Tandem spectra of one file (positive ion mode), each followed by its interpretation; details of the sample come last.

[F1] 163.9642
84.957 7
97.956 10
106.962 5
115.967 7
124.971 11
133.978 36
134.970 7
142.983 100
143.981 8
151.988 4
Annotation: Reads as inorganic or metal-containing ion. Elutes at 0.2 min.

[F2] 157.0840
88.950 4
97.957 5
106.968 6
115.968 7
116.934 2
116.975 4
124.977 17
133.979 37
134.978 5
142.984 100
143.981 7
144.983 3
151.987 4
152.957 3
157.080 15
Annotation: Reads as inorganic or metal-containing ion. Elutes at 0.9 min.

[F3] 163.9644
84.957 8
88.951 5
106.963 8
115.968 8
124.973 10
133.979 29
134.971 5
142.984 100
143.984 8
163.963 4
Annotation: Reads as inorganic or metal-containing ion. Elutes at 1.0 min.

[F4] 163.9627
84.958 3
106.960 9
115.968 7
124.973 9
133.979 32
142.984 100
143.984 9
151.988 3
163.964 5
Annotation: Reads as inorganic or metal-containing ion. Elutes at 1.0 min.

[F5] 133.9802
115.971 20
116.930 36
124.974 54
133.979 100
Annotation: Reads as inorganic or metal-containing ion. Elutes at 1.2 min.

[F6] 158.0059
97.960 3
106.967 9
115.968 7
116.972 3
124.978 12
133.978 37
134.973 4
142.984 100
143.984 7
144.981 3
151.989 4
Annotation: Reads as inorganic or metal-containing ion. Elutes at 1.7 min.

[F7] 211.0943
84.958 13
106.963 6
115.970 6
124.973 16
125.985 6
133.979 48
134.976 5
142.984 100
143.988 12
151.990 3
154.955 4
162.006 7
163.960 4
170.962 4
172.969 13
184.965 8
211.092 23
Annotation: Reads as inorganic or metal-containing ion. Elutes at 1.9 min.

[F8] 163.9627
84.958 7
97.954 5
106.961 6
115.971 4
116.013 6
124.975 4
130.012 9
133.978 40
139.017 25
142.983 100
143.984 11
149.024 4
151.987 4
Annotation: Reads as inorganic or metal-containing ion. Elutes at 2.2 min.

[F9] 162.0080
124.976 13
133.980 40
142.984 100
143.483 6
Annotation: Reads as inorganic or metal-containing ion. Elutes at 2.6 min.

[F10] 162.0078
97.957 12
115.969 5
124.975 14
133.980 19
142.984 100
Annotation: Reads as inorganic or metal-containing ion. Elutes at 2.9 min.

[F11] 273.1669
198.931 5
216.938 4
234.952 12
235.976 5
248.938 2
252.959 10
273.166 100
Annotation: Reads as inorganic or metal-containing ion. Elutes at 3.0 min.

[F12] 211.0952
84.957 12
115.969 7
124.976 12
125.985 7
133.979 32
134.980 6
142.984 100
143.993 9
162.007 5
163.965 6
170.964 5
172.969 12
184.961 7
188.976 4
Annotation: Reads as inorganic or metal-containing ion. Elutes at 3.5 min.

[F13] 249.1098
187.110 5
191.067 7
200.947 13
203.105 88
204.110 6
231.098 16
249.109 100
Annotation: Mass differences fit H2O to 231.098, CH2O2 to 203.105. Ranked ion formulas (unconfirmed): C9H17N2O6+ (score 0.64, explains 76%); C12H18NaO4+ (score 0.11, explains 85%). The first would be C9H16N2O6 as [M+H]+. Assuming C9H17N2O6+: main product ions: 231.098 C9H15N2O5+, 203.105 C8H15N2O4+, 191.067 C6H11N2O5+. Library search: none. Elutes at 4.2 min.

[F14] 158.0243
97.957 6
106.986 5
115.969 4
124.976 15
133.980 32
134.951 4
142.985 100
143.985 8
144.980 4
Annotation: Reads as inorganic or metal-containing ion. Elutes at 5.0 min.

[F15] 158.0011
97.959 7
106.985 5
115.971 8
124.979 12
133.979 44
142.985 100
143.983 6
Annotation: Reads as inorganic or metal-containing ion. Elutes at 5.8 min.
